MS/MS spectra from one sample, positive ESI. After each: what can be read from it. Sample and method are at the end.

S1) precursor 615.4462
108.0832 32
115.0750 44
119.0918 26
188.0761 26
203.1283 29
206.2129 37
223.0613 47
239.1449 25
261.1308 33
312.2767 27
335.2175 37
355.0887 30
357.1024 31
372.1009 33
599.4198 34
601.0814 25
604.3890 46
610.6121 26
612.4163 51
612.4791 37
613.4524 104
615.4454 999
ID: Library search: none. Formula: undetermined. tR 487 s.

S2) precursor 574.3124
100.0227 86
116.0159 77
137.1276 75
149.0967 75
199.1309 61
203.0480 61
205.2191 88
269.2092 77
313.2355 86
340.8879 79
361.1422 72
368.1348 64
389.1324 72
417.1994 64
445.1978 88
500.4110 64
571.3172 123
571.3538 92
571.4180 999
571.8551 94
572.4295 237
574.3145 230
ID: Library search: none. Formula: undetermined. By mass alone: 149.0967 C10H13O+. tR 487 s.

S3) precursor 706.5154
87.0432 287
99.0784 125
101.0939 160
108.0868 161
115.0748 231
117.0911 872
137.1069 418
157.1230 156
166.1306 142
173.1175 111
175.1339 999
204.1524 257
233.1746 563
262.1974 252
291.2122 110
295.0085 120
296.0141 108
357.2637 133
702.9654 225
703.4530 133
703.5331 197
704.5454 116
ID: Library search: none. Formula: undetermined. By mass alone: 173.1175 C9H17O3+, 157.1230 C9H17O2+, 137.1069 C8H13N2+, 117.0911 C6H13O2+, 87.0432 C4H7O2+. tR 494 s.

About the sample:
Sample origin: Homo sapiens
MS platform: maXis
Preparation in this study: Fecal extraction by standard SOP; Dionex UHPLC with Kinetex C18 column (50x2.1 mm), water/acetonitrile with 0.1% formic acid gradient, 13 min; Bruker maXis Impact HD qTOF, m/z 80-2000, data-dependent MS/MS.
Material: feces
Dataset: Danone fermentation study
MassIVE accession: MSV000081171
